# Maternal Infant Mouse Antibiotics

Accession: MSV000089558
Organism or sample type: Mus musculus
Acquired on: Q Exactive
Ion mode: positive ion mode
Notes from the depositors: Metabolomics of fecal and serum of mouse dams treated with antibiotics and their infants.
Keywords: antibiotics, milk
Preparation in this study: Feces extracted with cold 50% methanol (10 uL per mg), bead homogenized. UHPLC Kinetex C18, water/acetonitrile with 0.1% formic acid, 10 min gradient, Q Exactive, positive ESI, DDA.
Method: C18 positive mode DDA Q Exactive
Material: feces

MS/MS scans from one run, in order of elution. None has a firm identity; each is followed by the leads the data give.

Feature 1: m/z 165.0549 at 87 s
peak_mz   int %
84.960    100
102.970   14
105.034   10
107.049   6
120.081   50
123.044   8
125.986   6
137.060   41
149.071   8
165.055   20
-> Losses from the precursor: CO to 137.060, C2H4O2 to 105.034. Small ions: 137.060 C8H9O2+, 123.044 C7H7O2+, 107.049 C7H7O+.

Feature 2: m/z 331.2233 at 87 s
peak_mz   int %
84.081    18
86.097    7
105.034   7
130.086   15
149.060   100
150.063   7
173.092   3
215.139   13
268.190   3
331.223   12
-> Tentative composition C16H31N2O5+. This spectrum alone may not be enough to confirm it.
Peaks:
  84.081 C5H10N+
  86.097 C5H12N+
  105.034 C7H5O+
  130.086 C6H12NO2+
  149.060 C9H9O2+
  215.139 C10H19N2O3+
  331.223 C16H31N2O5+ precursor
Possible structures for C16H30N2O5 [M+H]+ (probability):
  NC(CCCCNC(=O)CCCCCCCCC(=O)O)C(=O)O (in silico): 0.07
  NCCCCC(NC(=O)CCCCCCCCC(=O)O)C(=O)O (in silico): 0.05
  other: 0.88

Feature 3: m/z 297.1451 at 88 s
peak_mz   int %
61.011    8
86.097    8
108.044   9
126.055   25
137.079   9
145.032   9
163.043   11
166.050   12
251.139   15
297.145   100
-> C14H21N2O5+; most likely C14H20N2O5 as [M+H]+. No structure assigned. A better scan would help confirm this.
Peaks:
  86.097 C5H12N+
  108.044 C6H6NO+
  126.055 C6H8NO2+
  166.050 C8H8NO3+
  251.139 C13H19N2O3+
  297.145 C14H21N2O5+ precursor

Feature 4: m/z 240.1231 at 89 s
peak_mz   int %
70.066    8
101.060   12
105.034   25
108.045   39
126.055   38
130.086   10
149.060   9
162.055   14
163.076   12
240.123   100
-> Tentative composition C12H18NO4+.
Peaks:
  70.066 C4H8N+
  101.060 C5H9O2+
  105.034 C7H5O+
  108.045 C6H6NO+
  126.055 C6H8NO2+
  130.086 C6H12NO2+
  149.060 C9H9O2+
  162.055 C9H8NO2+
  163.076 C10H11O2+
  240.123 C12H18NO4+ precursor

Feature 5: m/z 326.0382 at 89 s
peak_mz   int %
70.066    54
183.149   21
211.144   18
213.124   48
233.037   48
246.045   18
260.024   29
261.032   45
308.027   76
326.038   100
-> [M+H]+ of C11H11N5O3S2; best candidate, uncertain: Urothion, CSc1c(C(O)CO)sc2nc3nc(N)[nH]c(=O)c3nc12.
Peaks:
  70.066 C4H8N+
  233.037 C9H7N5OS+•
  246.045 C10H8N5OS+
  260.024 C10H6N5O2S+
  261.032 C10H7N5O2S+•
  308.027 C11H10N5O2S2+
  326.038 C11H12N5O3S2+ precursor
Possible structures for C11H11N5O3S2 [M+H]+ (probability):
  Urothion, CSc1c(C(O)CO)sc2nc3nc(N)[nH]c(=O)c3nc12: 0.69
  other: 0.31

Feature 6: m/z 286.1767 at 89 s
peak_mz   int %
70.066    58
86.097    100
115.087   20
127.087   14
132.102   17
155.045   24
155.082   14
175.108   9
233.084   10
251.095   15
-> C13H24N3O4+; most likely C13H23N3O4 as [M+H]+. No structure assigned. A better scan would help confirm this.
Peaks:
  70.066 C4H8N+
  86.097 C5H12N+
  115.087 C5H11N2O+
  127.087 C6H11N2O+
  132.102 C6H14NO2+
  155.045 C6H7N2O3+
  155.082 C7H11N2O2+
  175.108 C7H15N2O3+
Possible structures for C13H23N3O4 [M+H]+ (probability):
  Pro-Gly-Ile, CCC(C)C(NC(=O)CNC(=O)C1CCCN1)C(=O)O: 0.28
  Leu-Pro-Gly, CC(C)CC(N)C(=O)N1CCCC1C(=O)NCC(=O)O: 0.03
  Gly-Pro-Leu, CC(C)CC(NC(=O)C1CCCN1C(=O)CN)C(=O)O: 0.03
  other: 0.66

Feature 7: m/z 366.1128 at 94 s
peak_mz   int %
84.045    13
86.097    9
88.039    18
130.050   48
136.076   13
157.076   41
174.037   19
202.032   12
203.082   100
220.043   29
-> Tentative composition C16H20N3O5S+.
Peaks:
  84.045 C4H6NO+
  86.097 C5H12N+
  88.039 C3H6NO2+
  130.050 C5H8NO3+
  136.076 C8H10NO+
  157.076 C10H9N2+
  174.037 C10H8NS+
  202.032 C11H8NOS+
  203.082 C11H11N2O2+
  220.043 C11H10NO2S+
Possible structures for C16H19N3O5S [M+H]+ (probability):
  CC(=O)NC(CSC(c1c[nH]c2ccccc12)C(N)C(=O)O)C(=O)O (in silico): 0.17
  other: 0.83

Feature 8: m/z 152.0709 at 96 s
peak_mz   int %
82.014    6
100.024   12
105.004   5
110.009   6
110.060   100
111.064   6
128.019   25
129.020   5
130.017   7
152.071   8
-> Likely Acetaminophen, CC(=O)Nc1ccc(O)cc1 or a close isomer (C8H9NO2, [M+H]+). Likely class: Phenols.
Peaks:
  110.060 C6H8NO+
  152.071 C8H10NO2+ precursor
Possible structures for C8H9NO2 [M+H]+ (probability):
  Acetaminophen, CC(=O)Nc1ccc(O)cc1: 0.47
  other: 0.53

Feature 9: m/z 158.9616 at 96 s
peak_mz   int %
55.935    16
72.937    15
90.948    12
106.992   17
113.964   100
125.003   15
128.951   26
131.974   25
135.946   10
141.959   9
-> Reads as inorganic or metal-containing ion.

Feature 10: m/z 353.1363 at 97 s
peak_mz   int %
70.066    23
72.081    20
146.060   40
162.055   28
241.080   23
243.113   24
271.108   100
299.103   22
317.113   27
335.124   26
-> Small ions: 72.081 C4H10N+, 70.066 C4H8N+. Commonly read as 70.066 (proline immonium), though other structures fit.

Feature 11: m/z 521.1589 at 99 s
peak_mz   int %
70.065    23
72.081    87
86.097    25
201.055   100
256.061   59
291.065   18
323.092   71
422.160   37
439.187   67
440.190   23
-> Candidate ion formulas, none certain: C24H29N2O9S+ (87% of fragment height). Small ions: 86.097 C5H12N+, 72.081 C4H10N+, 70.065 C4H8N+. Commonly read as 86.097 (leucine or isoleucine immonium), 70.065 (proline immonium), though other structures fit.

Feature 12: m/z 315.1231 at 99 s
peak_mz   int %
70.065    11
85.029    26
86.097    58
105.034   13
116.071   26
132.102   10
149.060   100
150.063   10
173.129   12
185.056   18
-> Small ions: 173.129 C8H17N2O2+, 132.102 C6H14NO2+, 116.071 C5H10NO2+, 86.097 C5H12N+, 85.029 C4H5O2+, 70.065 C4H8N+. Commonly read as 86.097 (leucine or isoleucine immonium), though other structures fit.

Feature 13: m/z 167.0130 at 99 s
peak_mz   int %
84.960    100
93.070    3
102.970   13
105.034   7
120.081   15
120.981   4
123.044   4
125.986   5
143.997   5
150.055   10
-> Likely calcium adduct ion: CaC5H7N2O2+.

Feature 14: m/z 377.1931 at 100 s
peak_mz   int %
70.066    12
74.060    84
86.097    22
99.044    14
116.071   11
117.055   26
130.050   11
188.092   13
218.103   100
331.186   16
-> C16H29N2O8+; most likely C16H28N2O8 as [M+H]+. No structure assigned.
Peaks:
  70.066 C4H8N+
  74.060 C3H8NO+
  86.097 C5H12N+
  99.044 C5H7O2+
  116.071 C5H10NO2+
  117.055 C5H9O3+
  130.050 C5H8NO3+
  188.092 C8H14NO4+
  218.103 C9H16NO5+
  331.186 C15H27N2O6+

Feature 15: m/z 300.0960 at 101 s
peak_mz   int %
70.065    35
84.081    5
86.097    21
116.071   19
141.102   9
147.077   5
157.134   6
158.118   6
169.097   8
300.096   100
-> C13H15N3NaO4+; most likely C13H15N3O4 as [M+Na]+. No structure assigned. Another ion of the same compound would help confirm this.
Peaks:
  70.065 C4H8N+
  84.081 C5H10N+
  86.097 C5H12N+
  116.071 C5H10NO2+
  141.102 C7H13N2O+
  147.077 C5H11N2O3+
  169.097 C8H13N2O2+
  300.096 C13H15N3NaO4+ precursor

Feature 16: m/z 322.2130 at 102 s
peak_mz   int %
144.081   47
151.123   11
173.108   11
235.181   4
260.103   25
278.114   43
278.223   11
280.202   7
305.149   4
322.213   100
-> Tentative composition C17H28N3O3+. A better scan would help confirm this.
Peaks:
  144.081 C10H10N+
  151.123 C9H15N2+
  173.108 C11H13N2+
  235.181 C14H23N2O+
  278.223 C16H28N3O+
  280.202 C15H26N3O2+
  322.213 C17H28N3O3+ precursor
Possible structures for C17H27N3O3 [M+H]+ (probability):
  CC(=O)NC(CCCCNCCCCc1cccnc1)C(=O)O (in silico): 0.12
  other: 0.88

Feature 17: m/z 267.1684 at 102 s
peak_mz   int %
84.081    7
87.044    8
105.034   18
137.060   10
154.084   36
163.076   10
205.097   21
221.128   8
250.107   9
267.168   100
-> Tentatively Leucylleucine, CC(C)CC(N)C(=O)NC(CC(C)C)C(=O)O or a related isomer (C12H24N2O3, [M+Na]+). Likely class: Carboxylic acids and derivatives. Another ion of the same compound would help confirm this.
Peaks:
  84.081 C5H10N+
  87.044 C4H7O2+
  105.034 C7H5O+
  137.060 C8H9O2+
  154.084 C6H13NNaO2+
  267.168 C12H24N2NaO3+ precursor

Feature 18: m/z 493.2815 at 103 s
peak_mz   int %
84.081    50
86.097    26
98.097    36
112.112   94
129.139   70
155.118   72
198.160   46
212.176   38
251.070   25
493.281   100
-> Tentatively O=C1C2c3cc(ccc3OC2c2ccc(O)cc2)C2CC(O)=NCCCN1CCCCNCCCN2 or a related isomer (C28H36N4O4, [M+H]+). Likely class: 2-arylbenzofuran flavonoids.
Peaks:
  84.081 C5H10N+
  86.097 C5H12N+
  98.097 C6H12N+
  112.112 C7H14N+
  129.139 C7H17N2+
  155.118 C8H15N2O+
  198.160 C10H20N3O+
  212.176 C11H22N3O+
  251.070 C16H11O3+
  493.281 C28H37N4O4+ precursor
Possible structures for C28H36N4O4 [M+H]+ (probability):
  O=C1C2c3cc(ccc3OC2c2ccc(O)cc2)C2CC(O)=NCCCN1CCCCNCCCN2: 0.36
  O=C1CC2NCCCNCCCCN(CCCN1)C(=O)C1c3c(cccc32)OC1c1ccc(O)cc1: 0.12
  O=C1CC2NCCCNCCCCN(CCCN1)C(=O)C=Cc1ccc(O)c(c1)Oc1ccc2cc1: 0.09
  O=C1CC2NCCCCNCCCN(CCCN1)C(=O)C1c3cc2ccc3OC1c1ccc(O)cc1: 0.06
  other: 0.37

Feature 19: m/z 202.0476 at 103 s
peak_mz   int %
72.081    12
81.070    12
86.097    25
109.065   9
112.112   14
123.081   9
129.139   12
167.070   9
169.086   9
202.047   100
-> Tentative composition C9H9NNaO3+. Another ion of the same compound would help confirm this.

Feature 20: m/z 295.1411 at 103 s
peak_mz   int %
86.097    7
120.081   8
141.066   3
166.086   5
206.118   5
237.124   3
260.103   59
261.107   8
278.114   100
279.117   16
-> C13H19N4O4+; most likely C13H15N3O4 as [M+NH4]+. No structure assigned.
Peaks:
  86.097 C5H12N+
  120.081 C8H10N+
  166.086 C9H12NO2+
  206.118 C12H16NO2+
  260.103 C13H14N3O3+
  278.114 C13H16N3O4+

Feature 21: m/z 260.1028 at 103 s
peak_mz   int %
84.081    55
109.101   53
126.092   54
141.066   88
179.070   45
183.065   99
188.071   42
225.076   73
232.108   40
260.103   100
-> Composition C13H14N3O3+; not identified further. A better scan would help confirm this.
Peaks:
  84.081 C5H10N+
  141.066 C6H9N2O2+
  179.070 C10H11O3+
  188.071 C11H10NO2+
  232.108 C12H14N3O2+
  260.103 C13H14N3O3+ precursor

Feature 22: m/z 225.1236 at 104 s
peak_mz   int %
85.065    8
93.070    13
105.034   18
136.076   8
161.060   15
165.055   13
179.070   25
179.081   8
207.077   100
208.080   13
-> Tentative composition C11H17N2O3+. This spectrum alone may not be enough to confirm it.

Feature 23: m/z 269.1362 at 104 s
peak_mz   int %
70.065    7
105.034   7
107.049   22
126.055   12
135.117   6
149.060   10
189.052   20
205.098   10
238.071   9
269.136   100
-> Small ions: 70.065 C4H8N+. Commonly read as 70.065 (proline immonium), though other structures fit.

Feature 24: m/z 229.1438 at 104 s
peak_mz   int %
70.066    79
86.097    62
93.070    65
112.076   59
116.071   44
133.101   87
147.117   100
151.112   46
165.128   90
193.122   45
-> Losses from the precursor: 2 H2O to 193.122, CH2O2 + H2O to 165.128. Small ions: 165.128 C11H17O+, 151.112 C10H15O+, 93.070 C7H9+, 86.097 C5H12N+, 70.066 C4H8N+. Commonly read as 86.097 (leucine or isoleucine immonium), 70.066 (proline immonium), though other structures fit.

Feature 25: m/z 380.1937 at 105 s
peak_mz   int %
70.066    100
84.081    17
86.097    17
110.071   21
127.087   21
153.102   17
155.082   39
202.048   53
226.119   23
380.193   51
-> Tentative composition C17H26N5O5+.
Peaks:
  70.066 C4H8N+
  84.081 C5H10N+
  86.097 C5H12N+
  110.071 C5H8N3+
  127.087 C6H11N2O+
  153.102 C8H13N2O+
  155.082 C7H11N2O2+
  226.119 C10H16N3O3+
  380.193 C17H26N5O5+ precursor

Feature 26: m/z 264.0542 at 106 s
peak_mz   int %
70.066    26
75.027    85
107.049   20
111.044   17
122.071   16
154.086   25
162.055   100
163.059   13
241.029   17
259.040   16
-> Candidate ion formulas, none certain: C9H14NO6S+ (67% of fragment height). Small ions: 154.086 C8H12NO2+, 122.071 C6H8N3+, 111.044 C6H7O2+, 107.049 C7H7O+, 70.066 C4H8N+. Commonly read as 70.066 (proline immonium), though other structures fit.

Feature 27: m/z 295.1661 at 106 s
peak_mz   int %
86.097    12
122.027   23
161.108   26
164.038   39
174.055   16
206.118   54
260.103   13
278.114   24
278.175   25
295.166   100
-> Tentative composition C15H23N2O4+. A better scan would help confirm this.

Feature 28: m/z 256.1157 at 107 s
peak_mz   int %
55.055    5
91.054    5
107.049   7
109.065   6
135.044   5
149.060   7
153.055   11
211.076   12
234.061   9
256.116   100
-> Composition C10H19NNaO5+; not identified further. Another ion of the same compound would help confirm this.
Peaks:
  55.055 C4H7+
  91.054 C7H7+
  107.049 C7H7O+
  109.065 C7H9O+
  135.044 C8H7O2+
  149.060 C9H9O2+
  153.055 C8H9O3+
  256.116 C10H19NNaO5+ precursor

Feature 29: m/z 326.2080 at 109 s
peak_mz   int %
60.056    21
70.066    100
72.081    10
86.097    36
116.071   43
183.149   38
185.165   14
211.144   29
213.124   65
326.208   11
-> Tentatively Ile-Pro-Pro, CCC(C)C(N)C(=O)N1CCCC1C(=O)N1CCCC1C(=O)O or a related isomer (C16H27N3O4, [M+H]+). Likely class: Polypeptides.
Peaks:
  70.066 C4H8N+
  72.081 C4H10N+
  86.097 C5H12N+
  116.071 C5H10NO2+
  183.149 C10H19N2O+
  185.165 C10H21N2O+
  211.144 C11H19N2O2+
  213.124 C10H17N2O3+
  326.208 C16H28N3O4+ precursor
Possible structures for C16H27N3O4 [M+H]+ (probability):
  Ile-Pro-Pro, CCC(C)C(N)C(=O)N1CCCC1C(=O)N1CCCC1C(=O)O: 0.54
  Leu-Pro-Pro, CC(C)CC(N)C(=O)N1CCCC1C(=O)N1CCCC1C(=O)O: 0.13
  other: 0.33

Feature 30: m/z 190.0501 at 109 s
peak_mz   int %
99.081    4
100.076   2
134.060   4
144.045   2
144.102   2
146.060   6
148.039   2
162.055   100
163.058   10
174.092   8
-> [M+H]+ of C10H7NO3, probably Kynurenic acid, O=C(O)c1cc(=O)c2ccccc2[nH]1. A better scan would help confirm this.
Peaks:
  146.060 C9H8NO+
  162.055 C9H8NO2+
Possible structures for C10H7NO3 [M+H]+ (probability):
  Kynurenic acid, O=C(O)c1cc(=O)c2ccccc2[nH]1: 0.72
  other: 0.28
